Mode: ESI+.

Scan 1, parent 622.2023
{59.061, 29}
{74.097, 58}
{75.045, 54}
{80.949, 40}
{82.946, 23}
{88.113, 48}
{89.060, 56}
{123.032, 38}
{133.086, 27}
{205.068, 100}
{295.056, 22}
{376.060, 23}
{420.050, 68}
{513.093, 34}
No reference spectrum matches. No formula scored well. Low-mass fragments fit 89.060 C4H9O2+, 88.113 C5H14N+, 75.045 C3H7O2+, 74.097 C4H12N+, 59.061 C2H7N2+. Often a marker: 89.060 (polyethylene glycol unit); isomers are possible. Retention time: 0.7 min.

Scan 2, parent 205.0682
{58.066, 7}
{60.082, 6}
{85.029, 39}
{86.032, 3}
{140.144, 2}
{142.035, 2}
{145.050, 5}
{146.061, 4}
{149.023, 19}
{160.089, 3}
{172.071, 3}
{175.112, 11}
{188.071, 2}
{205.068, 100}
Tentatively Mannitol, OCC(O)C(O)C(O)C(O)CO or a related isomer (C6H14O6, [M+Na]+). The call may need more than this one scan. Confidence 0.65. Retention time: 0.8 min.
Possible structures for C6H14O6 [M+Na]+ (probability): 0.65 Mannitol, OCC(O)C(O)C(O)C(O)CO; 0.35 other
Peaks: 85.029: C4H5O2+; 145.050: C6H9O4+ (H5NaO2 lost); 205.068: precursor

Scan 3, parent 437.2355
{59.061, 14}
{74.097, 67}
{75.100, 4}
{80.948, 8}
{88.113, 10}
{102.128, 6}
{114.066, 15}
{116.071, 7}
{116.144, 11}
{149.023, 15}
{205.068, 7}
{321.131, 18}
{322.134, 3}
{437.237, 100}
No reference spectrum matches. No formula scored well. Low-mass fragments fit 116.144 C7H18N+, 116.071 C5H10NO2+, 102.128 C6H16N+, 88.113 C5H14N+, 74.097 C4H12N+, 59.061 C2H7N2+. Retention time: 0.7 min.

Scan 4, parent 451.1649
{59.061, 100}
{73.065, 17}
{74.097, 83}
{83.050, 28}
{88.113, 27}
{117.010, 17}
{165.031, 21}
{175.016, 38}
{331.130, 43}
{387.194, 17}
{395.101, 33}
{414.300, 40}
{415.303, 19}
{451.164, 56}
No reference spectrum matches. No formula scored well. Low-mass fragments fit 88.113 C5H14N+, 83.050 C5H7O+, 74.097 C4H12N+, 73.065 C4H9O+, 59.061 C2H7N2+. Retention time: 0.8 min.

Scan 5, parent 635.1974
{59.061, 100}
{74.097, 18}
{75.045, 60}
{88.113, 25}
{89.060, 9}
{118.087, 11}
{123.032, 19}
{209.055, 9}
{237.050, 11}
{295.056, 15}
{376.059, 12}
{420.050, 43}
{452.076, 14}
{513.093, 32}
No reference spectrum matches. No formula scored well. Low-mass fragments fit 118.087 C5H12NO2+, 89.060 C4H9O2+, 88.113 C5H14N+, 75.045 C3H7O2+, 74.097 C4H12N+, 59.061 C2H7N2+. Retention time: 0.7 min.

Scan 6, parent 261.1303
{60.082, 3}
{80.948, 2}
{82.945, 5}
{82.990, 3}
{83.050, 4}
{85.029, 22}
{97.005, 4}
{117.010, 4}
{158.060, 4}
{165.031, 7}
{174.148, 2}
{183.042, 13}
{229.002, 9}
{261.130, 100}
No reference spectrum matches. No formula scored well. Low-mass fragments fit 83.050 C5H7O+, 60.082 C3H10N+. Retention time: 0.7 min.

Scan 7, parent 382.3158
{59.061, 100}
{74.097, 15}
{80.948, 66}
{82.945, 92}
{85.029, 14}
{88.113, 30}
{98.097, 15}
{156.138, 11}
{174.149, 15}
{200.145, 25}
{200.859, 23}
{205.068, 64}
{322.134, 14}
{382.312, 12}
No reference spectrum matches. No formula scored well. Low-mass fragments fit 98.097 C6H12N+, 88.113 C5H14N+, 85.029 C4H5O2+, 74.097 C4H12N+, 59.061 C2H7N2+. Retention time: 0.7 min.

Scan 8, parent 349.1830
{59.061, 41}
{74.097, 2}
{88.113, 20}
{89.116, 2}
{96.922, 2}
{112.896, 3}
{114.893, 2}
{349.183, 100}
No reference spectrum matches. No formula scored well. Low-mass fragments fit 88.113 C5H14N+, 74.097 C4H12N+, 59.061 C2H7N2+. Retention time: 0.7 min.

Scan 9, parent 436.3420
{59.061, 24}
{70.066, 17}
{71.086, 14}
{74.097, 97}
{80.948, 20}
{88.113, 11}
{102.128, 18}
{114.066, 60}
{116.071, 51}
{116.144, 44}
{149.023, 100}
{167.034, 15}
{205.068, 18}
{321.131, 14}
Best ion formula, uncertain: C26H46NO4+. Confidence 0.66. Retention time: 0.7 min.
Peaks: 71.086: C5H11+; 149.023: C8H5O3+; 167.034: C8H7O4+

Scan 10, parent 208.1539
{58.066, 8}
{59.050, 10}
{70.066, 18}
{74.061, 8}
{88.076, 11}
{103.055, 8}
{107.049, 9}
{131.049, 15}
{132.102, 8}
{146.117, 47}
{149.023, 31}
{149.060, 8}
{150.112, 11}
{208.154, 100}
Likely formula C9H21NO4 ([M+H]+, ion C9H22NO4+). Confidence 0.78. Retention time: 0.8 min.
Peaks: 58.066: C3H8N+; 59.050: C3H7O+; 70.066: C4H8N+; 74.061: C3H8NO+; 88.076: C4H10NO+; 103.055: C8H7+; 107.049: C7H7O+; 132.102: C6H14NO2+ (C3H8O2 lost); 146.117: C7H16NO2+ (C2H6O2 lost); 150.112: C6H16NO3+ (C3H6O lost); 208.154: precursor

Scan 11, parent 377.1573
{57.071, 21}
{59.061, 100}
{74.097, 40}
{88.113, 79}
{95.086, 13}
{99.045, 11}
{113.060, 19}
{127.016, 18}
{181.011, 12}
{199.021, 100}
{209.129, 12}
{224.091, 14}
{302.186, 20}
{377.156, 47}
Best ion formula, uncertain: C18H26NaO7+. Another ion of the same compound would help confirm this. Retention time: 0.8 min.

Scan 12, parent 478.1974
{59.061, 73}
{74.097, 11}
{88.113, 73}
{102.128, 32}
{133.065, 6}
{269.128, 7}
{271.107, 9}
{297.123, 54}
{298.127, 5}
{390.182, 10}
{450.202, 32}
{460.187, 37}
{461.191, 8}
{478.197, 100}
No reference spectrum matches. Tentative formulas, best first: C26H28N3O6+, score 0.89. If right, neutral C26H27N3O6, [M+H]+. Under C26H28N3O6+: assigned ions: 460.187 C26H26N3O5+, 450.202 C25H28N3O5+, 390.182 C23H24N3O3+, 297.123 C17H17N2O3+, 271.107 C15H15N2O3+, 269.128 C16H17N2O2+, 133.065 C9H9O+, 102.128 C6H16N+, 88.113 C5H14N+, 74.097 C4H12N+, 59.061 C2H7N2+. Neutral losses: H2O to 460.187, CO to 450.202. Retention time: 0.8 min.

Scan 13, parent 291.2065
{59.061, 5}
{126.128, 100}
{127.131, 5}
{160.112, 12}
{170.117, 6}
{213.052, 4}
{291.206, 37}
Likely formula C17H26N2O2 ([M+H]+, ion C17H27N2O2+). Confidence 0.80. Retention time: 0.8 min.
Peaks: 59.061: C2H7N2+; 126.128: C8H16N+; 160.112: C11H14N+; 170.117: C9H16NO2+; 291.206: precursor

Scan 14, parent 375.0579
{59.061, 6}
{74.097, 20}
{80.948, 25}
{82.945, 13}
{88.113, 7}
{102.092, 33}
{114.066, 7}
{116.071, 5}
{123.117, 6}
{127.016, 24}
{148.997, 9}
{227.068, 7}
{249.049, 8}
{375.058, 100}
Likely formula C9H22O10P2 ([M+Na]+, ion C9H22NaO10P2+). Retention time: 0.7 min.

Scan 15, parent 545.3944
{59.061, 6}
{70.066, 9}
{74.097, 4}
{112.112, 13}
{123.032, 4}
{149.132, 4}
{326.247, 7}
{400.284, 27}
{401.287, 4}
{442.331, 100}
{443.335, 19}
Best ion formula, uncertain: C32H53N2O5+. Confidence 0.61. Retention time: 0.7 min.
Possible structures for C32H53N2O5 [M]+ (probability): 0.30 C=CC[N+]1(C2CC3C4CCC5CC(O)C([N+]6([O-])CCOCC6)CC5(C)C4CCC3(C)C2OC(C)=O)CCCC1; 0.70 other
Peaks: 59.061: C2H7N2+; 70.066: C4H8N+; 74.097: C4H12N+; 112.112: C7H14N+; 149.132: C11H17+; 326.247: C22H32NO+; 400.284: C25H38NO3+; 442.331: C28H44NO3+

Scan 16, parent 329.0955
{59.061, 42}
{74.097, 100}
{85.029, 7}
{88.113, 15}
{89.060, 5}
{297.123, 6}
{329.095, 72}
Likely formula C11H18N2O8 ([M+Na]+, ion C11H18N2NaO8+). Likely class: Carboxylic acids and derivatives. Another ion of the same compound would help confirm this. Confidence 0.79. Retention time: 0.8 min.
Peaks: 59.061: C2H7N2+; 74.097: C4H12N+; 85.029: C4H5O2+; 88.113: C5H14N+; 89.060: C4H9O2+; 329.095: precursor

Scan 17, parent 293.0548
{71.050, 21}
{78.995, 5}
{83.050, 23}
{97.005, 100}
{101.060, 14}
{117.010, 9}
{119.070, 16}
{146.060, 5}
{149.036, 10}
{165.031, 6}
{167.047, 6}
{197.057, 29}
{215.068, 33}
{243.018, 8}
Likely formula C7H18O8P2 ([M+H]+, ion C7H19O8P2+). Likely class: Organic phosphonic acids and derivatives. This scan alone may not settle the call. Confidence 0.89. Retention time: 0.7 min.
Possible structures for C7H18O8P2 [M+H]+ (probability): 0.37 CP(=O)(O)OCC(CO)(CO)COP(C)(=O)O; 0.63 other
Peaks: 71.050: C4H7O+; 83.050: C5H7O+; 97.005: CH6O3P+; 101.060: C5H9O2+; 119.070: C5H11O3+; 149.036: C5H10O3P+; 165.031: C5H10O4P+; 167.047: C5H12O4P+; 197.057: C6H14O5P+ (CH5O3P lost); 243.018: C6H13O6P2+ (CH6O2 lost)

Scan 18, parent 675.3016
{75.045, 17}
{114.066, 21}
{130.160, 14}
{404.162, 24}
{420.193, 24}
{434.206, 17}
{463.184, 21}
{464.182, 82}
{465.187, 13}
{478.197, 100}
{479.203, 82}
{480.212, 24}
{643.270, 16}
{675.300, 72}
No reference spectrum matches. Tentative formulas, best first: C37H47N4O4S2+, score 0.17. Low-mass fragments fit 130.160 C8H20N+, 75.045 C3H7O2+. Retention time: 0.7 min.

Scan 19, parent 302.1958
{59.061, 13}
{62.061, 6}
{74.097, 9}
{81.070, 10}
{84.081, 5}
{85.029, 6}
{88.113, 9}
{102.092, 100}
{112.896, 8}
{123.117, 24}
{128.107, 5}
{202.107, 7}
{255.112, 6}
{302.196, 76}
[M+H]+ of C15H27NO5; best candidate, uncertain: CC1(C)CC(OC(=O)CCC(=O)O)CC(C)(C)N1CCO. Confidence 0.61. Retention time: 0.7 min.
Possible structures for C15H27NO5 [M+H]+ (probability): 0.61 CC1(C)CC(OC(=O)CCC(=O)O)CC(C)(C)N1CCO; 0.05 CC1(C)CC(O)CC(C)(C)N1CCOC(=O)CCC(=O)O; 0.04 CCON1C(C)(C)CC(OC(=O)CCC(=O)O)CC1(C)C; 0.03 CC(O)N1C(C)(C)CC(OC(=O)CCC(=O)O)CC1(C)C; 0.27 other
Peaks: 62.061: C2H8NO+; 74.097: C4H12N+; 81.070: C6H9+; 84.081: C5H10N+; 85.029: C4H5O2+; 88.113: C5H14N+; 102.092: C5H12NO+; 123.117: C9H15+; 128.107: C7H14NO+; 202.107: C9H16NO4+; 302.196: precursor

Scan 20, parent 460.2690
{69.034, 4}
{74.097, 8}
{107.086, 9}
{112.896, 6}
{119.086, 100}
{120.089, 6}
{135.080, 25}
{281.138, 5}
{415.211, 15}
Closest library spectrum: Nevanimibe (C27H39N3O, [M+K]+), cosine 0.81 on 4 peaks; too weak to name it. No formula scored well. Low-mass fragments fit 119.086 C9H11+, 107.086 C8H11+, 74.097 C4H12N+. Retention time: 0.7 min.

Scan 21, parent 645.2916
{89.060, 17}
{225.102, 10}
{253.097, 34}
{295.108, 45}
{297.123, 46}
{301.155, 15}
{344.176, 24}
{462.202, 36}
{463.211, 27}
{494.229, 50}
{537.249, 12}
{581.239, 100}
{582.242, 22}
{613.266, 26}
Likely formula C35H40N4O8 ([M+H]+, ion C35H41N4O8+). Confidence 0.74. Retention time: 0.8 min.
Possible structures for C35H40N4O8 [M+H]+ (probability): 0.19 C=CC1=C(C)C(=C(OC)c2[nH]c(C(OC)c3[nH]c(C=C4NC(=O)C(C)=C4C=C)c(C)c3CCC(=O)O)c(CCC(=O)O)c2C)NC1=O; 0.81 other
Peaks: 225.102: C14H13N2O+; 253.097: C15H13N2O2+; 295.108: C17H15N2O3+; 297.123: C17H17N2O3+; 301.155: C17H21N2O3+; 344.176: C22H22N3O+; 462.202: C26H28N3O5+; 494.229: C27H32N3O6+; 581.239: C33H33N4O6+ (C2H8O2 lost); 613.266: C34H37N4O7+ (CH4O lost)

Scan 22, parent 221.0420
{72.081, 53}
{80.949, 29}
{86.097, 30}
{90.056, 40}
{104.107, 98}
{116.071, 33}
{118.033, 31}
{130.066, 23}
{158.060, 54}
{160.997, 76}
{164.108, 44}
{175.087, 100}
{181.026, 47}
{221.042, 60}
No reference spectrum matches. No formula scored well. Low-mass fragments fit 116.071 C5H10NO2+, 90.056 C3H8NO2+. Retention time: 0.6 min.

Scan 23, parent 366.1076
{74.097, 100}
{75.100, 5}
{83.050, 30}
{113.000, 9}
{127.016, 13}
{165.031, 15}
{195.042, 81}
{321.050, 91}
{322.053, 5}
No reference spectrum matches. No formula scored well. Neutral losses: C2H7N to 321.050. Low-mass fragments fit 83.050 C5H7O+, 74.097 C4H12N+. Retention time: 0.6 min.

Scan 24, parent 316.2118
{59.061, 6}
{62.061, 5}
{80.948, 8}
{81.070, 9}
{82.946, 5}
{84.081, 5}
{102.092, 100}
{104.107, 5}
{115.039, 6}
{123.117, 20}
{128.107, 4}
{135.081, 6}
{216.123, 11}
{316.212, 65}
Likely formula C16H29NO5 ([M+H]+, ion C16H30NO5+). Confidence 0.86. Retention time: 0.7 min.
Possible structures for C16H29NO5 [M+H]+ (probability): 0.11 COC(=O)CCC(=O)OCCN1C(C)(C)CC(O)CC1(C)C; 0.03 CC1(C)CC(OC(=O)CCCC(=O)O)CC(C)(C)N1CCO (in silico); 0.03 COC(=O)CCC(=O)OC1CC(C)(C)N(CCO)C(C)(C)C1 (in silico); 0.83 other
Peaks: 62.061: C2H8NO+; 81.070: C6H9+; 84.081: C5H10N+; 102.092: C5H12NO+; 104.107: C5H14NO+; 115.039: C5H7O3+; 123.117: C9H15+; 128.107: C7H14NO+; 135.081: C9H11O+; 216.123: C10H18NO4+; 316.212: precursor

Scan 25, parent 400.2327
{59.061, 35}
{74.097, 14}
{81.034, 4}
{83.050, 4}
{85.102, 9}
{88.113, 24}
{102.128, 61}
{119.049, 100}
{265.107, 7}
Best ion formula, uncertain: C20H34NO7+. The call may need more than this one scan. Confidence 0.63. Retention time: 0.8 min.
Peaks: 81.034: C5H5O+; 83.050: C5H7O+; 85.102: C6H13+; 119.049: C8H7O+

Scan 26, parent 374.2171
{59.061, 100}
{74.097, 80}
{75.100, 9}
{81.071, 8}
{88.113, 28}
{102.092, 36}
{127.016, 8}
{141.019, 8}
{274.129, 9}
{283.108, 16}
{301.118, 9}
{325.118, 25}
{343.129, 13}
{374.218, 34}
Best ion formula, uncertain: C18H32NO7+. This scan alone may not settle the call. Retention time: 0.8 min.

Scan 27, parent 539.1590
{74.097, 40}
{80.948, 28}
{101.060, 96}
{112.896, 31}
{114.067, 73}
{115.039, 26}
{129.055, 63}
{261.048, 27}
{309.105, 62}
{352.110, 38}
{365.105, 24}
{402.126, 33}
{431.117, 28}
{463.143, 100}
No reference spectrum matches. No formula scored well. Low-mass fragments fit 115.039 C5H7O3+, 74.097 C4H12N+. Retention time: 0.7 min.

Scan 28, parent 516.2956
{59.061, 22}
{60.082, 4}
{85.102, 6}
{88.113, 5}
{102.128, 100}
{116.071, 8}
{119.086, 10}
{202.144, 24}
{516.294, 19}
[M]+ of C29H42NO7; best candidate, uncertain: COc1ccc(CC2c3cc(OC)c(OC)cc3CC[N+]2(C)CCC(=O)OCCCCCO)cc1OC. This scan alone may not settle the call. Confidence 0.55. Retention time: 0.8 min.
Possible structures for C29H42NO7 [M]+ (probability): 0.55 COc1ccc(CC2c3cc(OC)c(OC)cc3CC[N+]2(C)CCC(=O)OCCCCCO)cc1OC; 0.45 other
Peaks: 60.082: C3H10N+; 85.102: C6H13+; 88.113: C5H14N+; 102.128: C6H16N+; 116.071: C5H10NO2+; 119.086: C9H11+; 202.144: C10H20NO3+; 516.294: precursor

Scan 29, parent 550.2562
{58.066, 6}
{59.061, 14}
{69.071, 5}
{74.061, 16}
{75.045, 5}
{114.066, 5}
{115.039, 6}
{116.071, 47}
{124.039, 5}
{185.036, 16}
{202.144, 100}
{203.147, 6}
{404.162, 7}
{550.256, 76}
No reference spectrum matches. No formula scored well. Low-mass fragments fit 116.071 C5H10NO2+, 115.039 C5H7O3+, 75.045 C3H7O2+, 74.061 C3H8NO+, 59.061 C2H7N2+, 58.066 C3H8N+. Retention time: 0.7 min.

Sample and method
Organism: Homo sapiens
Preparation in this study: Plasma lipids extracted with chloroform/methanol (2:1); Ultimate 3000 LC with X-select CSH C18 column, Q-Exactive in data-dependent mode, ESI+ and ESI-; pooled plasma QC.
Extract: chloroform/methanol (2:1)
Material: plasma
Data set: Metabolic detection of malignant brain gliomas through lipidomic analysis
Tags: Malignant brain gliomas, Lipidomics
